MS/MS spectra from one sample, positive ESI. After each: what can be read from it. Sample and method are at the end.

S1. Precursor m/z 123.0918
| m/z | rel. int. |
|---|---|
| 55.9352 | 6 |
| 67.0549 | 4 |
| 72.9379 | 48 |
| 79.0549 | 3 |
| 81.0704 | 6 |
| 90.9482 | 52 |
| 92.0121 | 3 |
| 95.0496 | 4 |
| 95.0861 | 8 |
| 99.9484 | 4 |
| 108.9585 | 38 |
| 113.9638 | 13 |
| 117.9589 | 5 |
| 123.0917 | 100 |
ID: Tentative composition C7H11N2+. The call may need more than this one scan. Much of the strong signal is not assigned to this ion. Observed at 477 s.

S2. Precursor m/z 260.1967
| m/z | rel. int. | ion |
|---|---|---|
| 61.9464 | 5 |  |
| 84.0815 | 100 | C5H10N+ |
| 120.8961 | 7 |  |
| 128.8811 | 7 |  |
| 129.1024 | 13 | C6H13N2O+ |
| 195.9174 | 6 |  |
| 202.1830 | 6 |  |
| 243.1695 | 11 |  |
| 260.1971 | 30 | precursor |
ID: Likely formula C12H25N3O3 ([M+H]+, ion C12H26N3O3+). Class: Carboxylic acids and derivatives. A better scan would help confirm this. Observed at 441 s.
Ranked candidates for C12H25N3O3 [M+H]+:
  0.36 H-Lys-Leu-OH, CC(C)CC(NC(=O)C(N)CCCCN)C(=O)O
  0.64 other

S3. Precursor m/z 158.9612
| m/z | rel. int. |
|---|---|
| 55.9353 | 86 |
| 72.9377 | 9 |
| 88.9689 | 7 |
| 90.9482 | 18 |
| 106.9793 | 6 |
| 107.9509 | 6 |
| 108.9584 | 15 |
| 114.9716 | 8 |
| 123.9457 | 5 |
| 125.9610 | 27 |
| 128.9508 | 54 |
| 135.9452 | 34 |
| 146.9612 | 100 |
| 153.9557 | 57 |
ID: Reads as inorganic or metal-containing ion. Observed at 458 s.

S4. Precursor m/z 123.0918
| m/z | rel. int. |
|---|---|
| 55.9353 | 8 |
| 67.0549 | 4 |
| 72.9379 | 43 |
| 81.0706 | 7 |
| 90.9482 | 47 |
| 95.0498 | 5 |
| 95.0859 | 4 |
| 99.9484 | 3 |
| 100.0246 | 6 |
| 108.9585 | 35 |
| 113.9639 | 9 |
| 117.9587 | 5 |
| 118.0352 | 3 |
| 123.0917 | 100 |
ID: Tentative composition C7H11N2+. The call may need more than this one scan. Much of the strong signal is not assigned to this ion. Observed at 455 s.

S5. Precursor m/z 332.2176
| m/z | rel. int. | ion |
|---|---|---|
| 72.0815 | 30 | C4H10N+ |
| 74.0608 | 38 | C3H8NO+ |
| 86.0970 | 100 | C5H12N+ |
| 101.0715 | 16 | C4H9N2O+ |
| 118.0863 | 13 | C5H12NO2+ |
| 128.1077 | 9 | C7H14NO+ |
| 142.1227 | 13 | C8H16NO+ |
| 173.1283 | 95 | C8H17N2O2+ |
| 187.1438 | 26 | C9H19N2O2+ |
| 201.1231 | 30 | C9H17N2O3+ |
| 215.1391 | 31 | C10H19N2O3+ |
| 219.1342 | 37 | C9H19N2O4+ |
| 293.2823 | 9 |  |
| 332.2191 | 19 | precursor |
ID: Likely formula C15H29N3O5 ([M+H]+, ion C15H30N3O5+). Class: Polypeptides. Observed at 462 s.
Ranked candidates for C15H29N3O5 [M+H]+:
  0.14 Ile-Thr-Val, CCC(C)C(N)C(=O)NC(C(=O)NC(C(=O)O)C(C)C)C(C)O
  0.13 Leu-Thr-Val, CC(C)CC(N)C(=O)NC(C(=O)NC(C(=O)O)C(C)C)C(C)O
  0.73 other

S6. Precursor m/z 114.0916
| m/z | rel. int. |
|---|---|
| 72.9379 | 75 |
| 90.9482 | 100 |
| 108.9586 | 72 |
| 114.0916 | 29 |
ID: Tentative composition C6H12NO+. Much of the strong signal is not assigned to this ion. Observed at 470 s.

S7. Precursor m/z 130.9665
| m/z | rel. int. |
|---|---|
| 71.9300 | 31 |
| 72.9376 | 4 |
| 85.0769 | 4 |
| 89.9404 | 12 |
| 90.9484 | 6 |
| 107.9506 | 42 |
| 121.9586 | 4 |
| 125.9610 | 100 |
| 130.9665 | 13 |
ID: Reads as inorganic or metal-containing ion. Observed at 485 s.

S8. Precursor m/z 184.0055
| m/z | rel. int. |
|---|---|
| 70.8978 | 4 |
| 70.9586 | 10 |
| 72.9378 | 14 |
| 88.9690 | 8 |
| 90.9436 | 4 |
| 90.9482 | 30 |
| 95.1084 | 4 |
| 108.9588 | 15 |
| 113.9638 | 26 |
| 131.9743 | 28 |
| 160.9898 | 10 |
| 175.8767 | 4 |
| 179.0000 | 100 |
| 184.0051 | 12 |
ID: Reads as inorganic or metal-containing ion. Observed at 443 s.

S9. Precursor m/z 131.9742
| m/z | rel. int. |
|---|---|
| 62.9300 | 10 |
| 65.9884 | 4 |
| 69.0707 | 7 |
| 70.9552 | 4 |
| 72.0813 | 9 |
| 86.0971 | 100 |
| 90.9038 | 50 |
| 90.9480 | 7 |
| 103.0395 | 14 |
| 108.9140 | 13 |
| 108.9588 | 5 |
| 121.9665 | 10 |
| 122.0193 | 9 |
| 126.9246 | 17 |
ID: No confident formula. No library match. Observed at 449 s.

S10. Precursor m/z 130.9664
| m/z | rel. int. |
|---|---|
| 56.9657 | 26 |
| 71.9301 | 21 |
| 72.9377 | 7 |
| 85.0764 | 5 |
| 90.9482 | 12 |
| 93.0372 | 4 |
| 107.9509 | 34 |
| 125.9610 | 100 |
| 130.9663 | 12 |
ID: Reads as inorganic or metal-containing ion. Observed at 439 s.

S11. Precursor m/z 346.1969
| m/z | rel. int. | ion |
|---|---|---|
| 51.9036 | 3 |  |
| 59.9468 | 3 |  |
| 72.0816 | 55 | C4H10N+ |
| 86.0969 | 19 | C5H12N+ |
| 88.0400 | 9 | C3H6NO2+ |
| 106.0552 | 4 |  |
| 127.0865 | 10 | C6H11N2O+ |
| 132.1021 | 12 | C6H14NO2+ |
| 142.0863 | 13 | C7H12NO2+ |
| 169.0971 | 9 | C8H13N2O2+ |
| 187.1074 | 100 | C8H15N2O3+ |
| 201.1245 | 7 | C9H17N2O3+ |
| 215.1019 | 26 |  |
ID: [M+H]+ of C15H27N3O6; a weak lead is Asp-Val-Leu, CC(C)CC(NC(=O)C(NC(=O)C(N)CC(=O)O)C(C)C)C(=O)O or something close to it. Class: Polypeptides. Observed at 464 s.
Ranked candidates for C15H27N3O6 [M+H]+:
  0.29 Asp-Val-Leu, CC(C)CC(NC(=O)C(NC(=O)C(N)CC(=O)O)C(C)C)C(=O)O
  0.12 Asp-Val-Ile, CCC(C)C(NC(=O)C(NC(=O)C(N)CC(=O)O)C(C)C)C(=O)O
  0.59 other

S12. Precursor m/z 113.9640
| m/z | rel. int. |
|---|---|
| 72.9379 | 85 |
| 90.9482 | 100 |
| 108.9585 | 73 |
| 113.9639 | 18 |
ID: Reads as iron adduct ion (FeC2H4NO+). Observed at 446 s.

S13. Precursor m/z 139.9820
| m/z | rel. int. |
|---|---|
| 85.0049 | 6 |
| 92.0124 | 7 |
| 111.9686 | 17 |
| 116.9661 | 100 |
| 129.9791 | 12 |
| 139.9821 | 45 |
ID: Reads as inorganic or metal-containing ion. Observed at 486 s.

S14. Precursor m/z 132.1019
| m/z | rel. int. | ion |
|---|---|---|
| 62.9300 | 6 |  |
| 69.0706 | 5 | C5H9+ loss of CH5NO2 |
| 72.0812 | 5 | C4H10N+ loss of C2H4O2 |
| 85.0287 | 5 |  |
| 86.0970 | 100 | C5H12N+ loss of CH2O2 |
| 90.9038 | 52 |  |
| 90.9482 | 6 |  |
| 103.0394 | 8 |  |
| 108.9145 | 9 |  |
| 113.9644 | 6 |  |
| 121.9660 | 9 |  |
| 122.0191 | 8 |  |
| 126.9247 | 14 |  |
| 132.1013 | 7 | precursor |
ID: [M+H]+ of C6H13NO2; a weak lead is Leucine, CC(C)CC(N)C(=O)O or something close to it. Class: Carboxylic acids and derivatives. Observed at 448 s.
Ranked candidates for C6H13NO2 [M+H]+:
  0.56 Leucine, CC(C)CC(N)C(=O)O
  0.10 Isoleucine, CCC(C)C(N)C(=O)O
  0.34 other

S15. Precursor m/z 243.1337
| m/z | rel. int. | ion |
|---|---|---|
| 84.0450 | 36 | C4H6NO+ |
| 86.0970 | 100 | C5H12N+ |
| 129.0662 | 8 | C5H9N2O2+ |
| 141.0661 | 6 | C6H9N2O2+ |
| 197.1281 | 56 | C10H17N2O2+ loss of CH2O2 |
| 225.1229 | 41 |  |
ID: Likely formula C11H18N2O4 ([M+H]+, ion C11H19N2O4+). Class: Carboxylic acids and derivatives. Observed at 452 s.
Ranked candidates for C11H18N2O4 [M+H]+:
  0.04 3-(5-butan-2-yl-3,6-dioxopiperazin-2-yl)propanoic acid, CCC(C)C1NC(=O)C(CCC(=O)O)NC1=O
  0.04 PyroglutamylIsoleucine, CCC(C)C(NC(=O)C1CCC(=O)N1)C(=O)O
  0.04 Pyroglutamylleucine, CC(C)CC(NC(=O)C1CCC(=O)N1)C(=O)O
  0.88 other

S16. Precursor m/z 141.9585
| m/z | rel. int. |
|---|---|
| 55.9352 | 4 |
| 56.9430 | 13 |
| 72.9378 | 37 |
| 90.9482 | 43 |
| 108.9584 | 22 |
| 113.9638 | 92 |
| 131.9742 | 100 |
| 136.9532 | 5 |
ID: Reads as inorganic or metal-containing ion. Observed at 461 s.

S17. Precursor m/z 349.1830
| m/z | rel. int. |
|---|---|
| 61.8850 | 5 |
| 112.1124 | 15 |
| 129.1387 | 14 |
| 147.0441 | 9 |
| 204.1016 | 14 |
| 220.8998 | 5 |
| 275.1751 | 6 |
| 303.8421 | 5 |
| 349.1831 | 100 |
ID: Ion formula C14H30NaO8+; adduct and structure open. This ion alone may not settle the call. Observed at 457 s.

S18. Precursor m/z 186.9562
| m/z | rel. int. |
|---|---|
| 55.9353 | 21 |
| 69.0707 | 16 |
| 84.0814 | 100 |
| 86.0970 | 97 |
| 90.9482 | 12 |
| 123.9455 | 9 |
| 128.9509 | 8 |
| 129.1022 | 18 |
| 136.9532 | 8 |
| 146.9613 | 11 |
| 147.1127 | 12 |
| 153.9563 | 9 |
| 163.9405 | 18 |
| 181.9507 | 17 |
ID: Reads as inorganic or metal-containing ion. Observed at 440 s.

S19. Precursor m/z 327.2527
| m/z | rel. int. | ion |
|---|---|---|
| 56.0832 | 6 |  |
| 57.0708 | 100 | C4H9+ |
| 109.1019 | 13 | C8H13+ |
| 113.0815 | 7 |  |
| 127.1117 | 29 | C8H15O+ |
| 133.1057 | 7 |  |
| 220.8900 | 7 |  |
| 327.2528 | 43 | precursor |
ID: Tentative composition C19H35O4+. Observed at 482 s.

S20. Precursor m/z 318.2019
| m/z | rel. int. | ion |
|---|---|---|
| 59.0169 | 6 |  |
| 60.0452 | 14 | C2H6NO+ |
| 72.0815 | 42 | C4H10N+ |
| 86.0970 | 43 | C5H12N+ |
| 87.0559 | 11 | C3H7N2O+ |
| 104.9557 | 5 |  |
| 114.0916 | 7 | C6H12NO+ |
| 159.1128 | 100 | C7H15N2O2+ |
| 173.1282 | 66 | C8H17N2O2+ |
| 187.1073 | 23 | C8H15N2O3+ |
| 201.1236 | 15 | C9H17N2O3+ |
| 299.0995 | 6 |  |
ID: [M+H]+ of C14H27N3O5; a weak lead is Ser-Val-Leu, CC(C)CC(NC(=O)C(NC(=O)C(N)CO)C(C)C)C(=O)O or something close to it. Class: Carboxylic acids and derivatives. Observed at 457 s.
Ranked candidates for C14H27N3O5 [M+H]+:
  0.20 Ser-Val-Ile, CCC(C)C(NC(=O)C(NC(=O)C(N)CO)C(C)C)C(=O)O
  0.15 Ser-Val-Leu, CC(C)CC(NC(=O)C(NC(=O)C(N)CO)C(C)C)C(=O)O
  0.07 Ser-Leu-Val, CC(C)CC(NC(=O)C(N)CO)C(=O)NC(C(=O)O)C(C)C
  0.58 other

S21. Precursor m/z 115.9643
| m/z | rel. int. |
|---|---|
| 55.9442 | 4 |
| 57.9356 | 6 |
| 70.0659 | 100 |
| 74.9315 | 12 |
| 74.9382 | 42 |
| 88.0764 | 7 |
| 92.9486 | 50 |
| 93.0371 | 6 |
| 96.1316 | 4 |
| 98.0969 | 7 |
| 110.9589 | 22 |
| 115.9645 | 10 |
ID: Reads as inorganic or metal-containing ion. Observed at 437 s.

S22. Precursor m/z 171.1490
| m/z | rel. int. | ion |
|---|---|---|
| 52.9321 | 5 |  |
| 53.9860 | 5 |  |
| 55.0553 | 8 | C4H7+ |
| 69.0706 | 17 | C5H9+ |
| 72.0451 | 36 | C3H6NO+ loss of C6H13N |
| 83.0863 | 18 | C6H11+ loss of C3H8N2O |
| 89.0715 | 54 | C3H9N2O+ loss of C6H10 |
| 92.0128 | 7 |  |
| 93.0707 | 7 | C7H9+ loss of C2H10N2O |
| 153.1267 | 7 |  |
| 171.1490 | 100 | precursor |
ID: [M+H]+ of C9H18N2O; best candidate, uncertain: 3-Cyclohexyl-1,1-dimethylurea, CN(C)C(=O)NC1CCCCC1. Observed at 467 s.
Ranked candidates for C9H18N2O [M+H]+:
  0.60 3-Cyclohexyl-1,1-dimethylurea, CN(C)C(=O)NC1CCCCC1
  0.40 other

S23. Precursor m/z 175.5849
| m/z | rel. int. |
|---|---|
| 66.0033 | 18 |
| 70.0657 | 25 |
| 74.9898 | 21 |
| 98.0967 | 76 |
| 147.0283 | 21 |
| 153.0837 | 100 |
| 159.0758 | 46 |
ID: No confident formula. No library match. Observed at 461 s.

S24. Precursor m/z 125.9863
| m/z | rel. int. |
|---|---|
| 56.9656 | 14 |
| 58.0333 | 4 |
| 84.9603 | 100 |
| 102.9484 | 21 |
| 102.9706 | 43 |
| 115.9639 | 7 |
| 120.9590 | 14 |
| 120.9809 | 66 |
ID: Reads as inorganic or metal-containing ion. Observed at 442 s.

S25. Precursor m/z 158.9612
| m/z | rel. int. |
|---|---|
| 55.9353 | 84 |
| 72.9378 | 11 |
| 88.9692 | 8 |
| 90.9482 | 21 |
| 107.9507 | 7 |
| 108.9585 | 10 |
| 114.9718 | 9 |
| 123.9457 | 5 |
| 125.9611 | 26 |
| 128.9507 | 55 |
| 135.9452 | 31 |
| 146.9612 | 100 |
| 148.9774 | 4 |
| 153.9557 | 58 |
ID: Reads as inorganic or metal-containing ion. Observed at 480 s.

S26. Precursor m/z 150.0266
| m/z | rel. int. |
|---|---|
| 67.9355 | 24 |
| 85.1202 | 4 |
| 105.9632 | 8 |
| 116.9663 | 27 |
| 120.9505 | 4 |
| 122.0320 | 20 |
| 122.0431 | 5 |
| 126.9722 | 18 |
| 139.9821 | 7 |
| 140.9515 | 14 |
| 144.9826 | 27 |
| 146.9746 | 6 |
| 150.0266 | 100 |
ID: Reads as inorganic or metal-containing ion. Observed at 472 s.

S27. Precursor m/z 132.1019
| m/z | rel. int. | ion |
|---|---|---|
| 62.9298 | 6 |  |
| 69.0707 | 4 | C5H9+ loss of CH5NO2 |
| 72.9378 | 7 |  |
| 86.0970 | 100 | C5H12N+ loss of CH2O2 |
| 90.9038 | 45 |  |
| 90.9484 | 6 |  |
| 97.0083 | 6 |  |
| 108.9142 | 6 |  |
| 113.9636 | 6 |  |
| 121.9663 | 7 |  |
| 122.0194 | 7 |  |
| 126.9245 | 13 |  |
| 126.9616 | 6 |  |
ID: [M+H]+ of C6H13NO2; a weak lead is Leucine, CC(C)CC(N)C(=O)O or something close to it. Class: Carboxylic acids and derivatives. Observed at 486 s.
Ranked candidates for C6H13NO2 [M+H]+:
  0.56 Leucine, CC(C)CC(N)C(=O)O
  0.10 Isoleucine, CCC(C)C(N)C(=O)O
  0.34 other

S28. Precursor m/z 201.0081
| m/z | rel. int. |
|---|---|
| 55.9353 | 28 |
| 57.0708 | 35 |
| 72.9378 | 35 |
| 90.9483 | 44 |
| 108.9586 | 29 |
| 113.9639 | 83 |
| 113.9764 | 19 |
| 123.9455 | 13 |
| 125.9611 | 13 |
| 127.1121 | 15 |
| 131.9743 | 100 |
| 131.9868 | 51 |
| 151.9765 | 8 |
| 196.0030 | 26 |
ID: Reads as inorganic or metal-containing ion. Observed at 442 s.

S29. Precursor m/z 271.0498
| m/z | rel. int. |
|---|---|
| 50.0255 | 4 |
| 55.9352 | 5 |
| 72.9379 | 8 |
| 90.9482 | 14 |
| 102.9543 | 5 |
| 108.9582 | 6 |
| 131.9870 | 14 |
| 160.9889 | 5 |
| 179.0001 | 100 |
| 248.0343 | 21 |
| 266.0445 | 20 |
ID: Reads as iron adduct ion (FeC10H17NO4+). Observed at 443 s.

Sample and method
MS platform: Q Exactive
Study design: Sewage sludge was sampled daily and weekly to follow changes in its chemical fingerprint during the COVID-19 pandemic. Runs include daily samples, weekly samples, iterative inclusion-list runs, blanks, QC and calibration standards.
Material: sewage sludge
Method: iterative inclusion list acquisition
Title: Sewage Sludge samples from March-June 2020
